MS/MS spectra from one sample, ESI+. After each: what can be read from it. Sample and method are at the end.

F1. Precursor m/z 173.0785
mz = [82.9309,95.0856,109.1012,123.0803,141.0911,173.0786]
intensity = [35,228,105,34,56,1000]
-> No confident match or formula. Retention time: 28.9 min.

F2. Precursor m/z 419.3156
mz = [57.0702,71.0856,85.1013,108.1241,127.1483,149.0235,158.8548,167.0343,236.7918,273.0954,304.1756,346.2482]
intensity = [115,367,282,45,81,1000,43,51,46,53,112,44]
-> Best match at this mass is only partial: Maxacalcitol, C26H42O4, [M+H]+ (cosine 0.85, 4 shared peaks). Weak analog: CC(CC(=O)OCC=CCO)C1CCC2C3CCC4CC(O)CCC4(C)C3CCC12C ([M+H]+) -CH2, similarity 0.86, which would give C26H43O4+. Candidate ion formulas, none certain: C26H43O4+ (68% of fragment height). Under C26H43O4+: assigned ions: 167.0343 C8H7O4+, 149.0235 C8H5O3+, 127.1483 C9H19+, 85.1013 C6H13+, 71.0856 C5H11+, 57.0702 C4H9+. Retention time: 28.0 min.

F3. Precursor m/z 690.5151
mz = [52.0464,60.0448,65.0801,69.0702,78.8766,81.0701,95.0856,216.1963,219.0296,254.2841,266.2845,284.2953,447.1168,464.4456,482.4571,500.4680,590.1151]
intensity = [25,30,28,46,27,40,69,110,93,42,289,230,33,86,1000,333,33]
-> Probably HexCer 31:1;O4, C37H71NO10, as [M+H]+. Retention time: 28.4 min.
Assigned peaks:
- 500.4680 C30H62NO4+
- 482.4571 C30H60NO3+
- 464.4456 C30H58NO2+
- 284.2953 C18H38NO+
- 266.2845 C18H36N+
- 254.2841 C17H36N+
- 219.0296 C11H7O5+
- 216.1963 C12H26NO2+
- 95.0856 C7H11+
- 81.0701 C6H9+
- 69.0702 C5H9+

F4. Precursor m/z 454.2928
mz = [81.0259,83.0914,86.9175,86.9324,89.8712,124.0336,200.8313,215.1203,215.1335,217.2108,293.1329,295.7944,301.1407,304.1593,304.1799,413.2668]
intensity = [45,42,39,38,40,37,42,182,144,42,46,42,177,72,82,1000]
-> Ion formula probably C21H45NO7P+. A better scan would help confirm this. Retention time: 28.3 min.
Assigned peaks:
- 413.2668 C19H42O7P+ loss of C2H3N
- 301.1407 C11H26O7P+

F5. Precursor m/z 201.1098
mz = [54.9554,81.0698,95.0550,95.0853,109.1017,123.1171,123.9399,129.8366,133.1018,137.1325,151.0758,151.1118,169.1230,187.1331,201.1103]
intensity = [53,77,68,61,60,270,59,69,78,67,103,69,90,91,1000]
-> Ion formula probably C8H18NaO4+. A better scan would help confirm this. Retention time: 28.7 min.

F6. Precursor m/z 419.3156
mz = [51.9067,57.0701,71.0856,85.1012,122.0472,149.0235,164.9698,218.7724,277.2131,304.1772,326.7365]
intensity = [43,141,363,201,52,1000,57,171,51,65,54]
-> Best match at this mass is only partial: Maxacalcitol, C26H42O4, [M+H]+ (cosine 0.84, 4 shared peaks). Candidate ion formulas, none certain: C26H43O4+ (57% of fragment height). Top candidate: [M+H]+ of C26H42O4. Under C26H43O4+: peaks explained: 149.0235 C8H5O3+, 85.1012 C6H13+, 71.0856 C5H11+, 57.0701 C4H9+. Retention time: 29.4 min.

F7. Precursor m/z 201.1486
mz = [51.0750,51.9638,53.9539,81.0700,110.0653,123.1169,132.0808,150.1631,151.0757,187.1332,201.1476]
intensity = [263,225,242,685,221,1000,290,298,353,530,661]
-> C11H21O3+; most likely C11H20O3 as [M+H]+. No structure assigned. Retention time: 28.1 min.
Assigned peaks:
- 201.1476 C11H21O3+ (precursor)
- 187.1332 C10H19O3+ loss of CH2
- 123.1169 C9H15+ loss of C2H6O3
- 81.0700 C6H9+

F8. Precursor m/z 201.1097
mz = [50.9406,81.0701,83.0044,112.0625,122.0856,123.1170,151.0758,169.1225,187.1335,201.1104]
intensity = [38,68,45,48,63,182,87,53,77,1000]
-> Ion formula probably C8H18NaO4+. This spectrum alone may not be enough to confirm it. Retention time: 29.1 min.

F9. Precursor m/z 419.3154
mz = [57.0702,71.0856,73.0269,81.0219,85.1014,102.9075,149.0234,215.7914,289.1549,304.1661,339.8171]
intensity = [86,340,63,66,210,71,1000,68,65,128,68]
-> Candidate ion formulas, none certain: C26H43O4+ (55% of fragment height). Top candidate: [M+H]+ of C26H42O4. Under C26H43O4+: peaks explained: 149.0234 C8H5O3+, 85.1014 C6H13+, 71.0856 C5H11+, 57.0702 C4H9+. Retention time: 28.3 min.

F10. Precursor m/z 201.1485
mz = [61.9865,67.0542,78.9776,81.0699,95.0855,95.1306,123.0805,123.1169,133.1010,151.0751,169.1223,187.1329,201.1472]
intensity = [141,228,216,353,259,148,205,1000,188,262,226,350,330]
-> C11H21O3+; most likely C11H20O3 as [M+H]+. No structure assigned. Retention time: 28.6 min.
Assigned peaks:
- 201.1472 C11H21O3+ (precursor)
- 187.1329 C10H19O3+ loss of CH2
- 169.1223 C10H17O2+ loss of CH4O
- 133.1010 C10H13+ loss of CH8O3
- 123.1169 C9H15+ loss of C2H6O3
- 123.0805 C8H11O+ loss of C3H10O2
- 95.0855 C7H11+
- 81.0699 C6H9+
- 67.0542 C5H7+

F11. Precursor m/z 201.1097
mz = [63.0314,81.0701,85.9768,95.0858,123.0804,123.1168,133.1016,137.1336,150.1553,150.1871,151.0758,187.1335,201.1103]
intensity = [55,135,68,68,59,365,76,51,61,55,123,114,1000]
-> Ion formula probably C8H18NaO4+. A better scan would help confirm this. Retention time: 28.0 min.

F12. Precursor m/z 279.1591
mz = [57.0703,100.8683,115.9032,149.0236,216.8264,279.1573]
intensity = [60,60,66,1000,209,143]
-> C16H23O4+; most likely C16H22O4 as [M+H]+. No structure assigned. Class: Benzene and substituted derivatives. Retention time: 28.3 min.
Possible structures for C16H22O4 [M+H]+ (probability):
- Diisobutyl phthalate, CC(C)COC(=O)c1ccccc1C(=O)OCC(C)C 26%
- Dibutyl phthalate, CCCCOC(=O)c1ccccc1C(=O)OCCCC 20%
- other 54%
Assigned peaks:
- 279.1573 C16H23O4+ (precursor)
- 149.0236 C8H5O3+
- 57.0703 C4H9+

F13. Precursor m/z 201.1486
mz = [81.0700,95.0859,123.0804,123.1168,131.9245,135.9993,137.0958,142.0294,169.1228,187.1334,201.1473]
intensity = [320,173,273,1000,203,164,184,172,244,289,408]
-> C11H21O3+; most likely C11H20O3 as [M+H]+. No structure assigned. Retention time: 29.0 min.
Assigned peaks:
- 201.1473 C11H21O3+ (precursor)
- 187.1334 C10H19O3+ loss of CH2
- 169.1228 C10H17O2+ loss of CH4O
- 137.0958 C9H13O+ loss of C2H8O2
- 123.1168 C9H15+ loss of C2H6O3
- 123.0804 C8H11O+ loss of C3H10O2
- 95.0859 C7H11+
- 81.0700 C6H9+

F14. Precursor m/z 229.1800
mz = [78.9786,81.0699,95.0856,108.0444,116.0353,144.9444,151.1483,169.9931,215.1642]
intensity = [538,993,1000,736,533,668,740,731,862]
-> Ion formula probably C13H25O3+. Retention time: 27.7 min.
Possible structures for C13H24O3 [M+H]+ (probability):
- methyl 1-(6-hydroxyhexyl)cyclopentane-1-carboxylate, COC(=O)C1(CCCCCCO)CCCC1 8%
- 3-methylbutyl 2-(1-hydroxycyclohexyl)acetate, CC(C)CCOC(=O)CC1(O)CCCCC1 3%
- other 89%
Assigned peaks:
- 215.1642 C12H23O3+ loss of CH2
- 151.1483 C11H19+ loss of C2H6O3
- 95.0856 C7H11+
- 81.0699 C6H9+

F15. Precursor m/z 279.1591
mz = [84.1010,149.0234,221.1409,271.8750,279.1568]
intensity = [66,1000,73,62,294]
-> C16H23O4+; most likely C16H22O4 as [M+H]+. No structure assigned. Class: Benzene and substituted derivatives. Retention time: 27.9 min.
Possible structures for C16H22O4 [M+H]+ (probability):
- Dibutyl phthalate, CCCCOC(=O)c1ccccc1C(=O)OCCCC 26%
- Octyl hydrogen phthalate, CCCCCCCCOC(=O)c1ccccc1C(=O)O 5%
- Diisobutyl phthalate, CC(C)COC(=O)c1ccccc1C(=O)OCC(C)C 5%
- other 64%
Assigned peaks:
- 279.1568 C16H23O4+ (precursor)
- 149.0234 C8H5O3+

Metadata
Listed for the study as a whole: Synechococcus, environmental samples
MS platform: Q Exactive HF
Preparation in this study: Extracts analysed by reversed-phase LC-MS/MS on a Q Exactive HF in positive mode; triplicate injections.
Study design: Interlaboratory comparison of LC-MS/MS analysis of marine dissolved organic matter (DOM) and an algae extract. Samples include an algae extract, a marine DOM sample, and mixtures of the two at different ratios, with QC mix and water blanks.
Method: positive mode LC-MS/MS, Q Exactive HF
Project: DOM Interlab-LCMS 2021 - Lab24
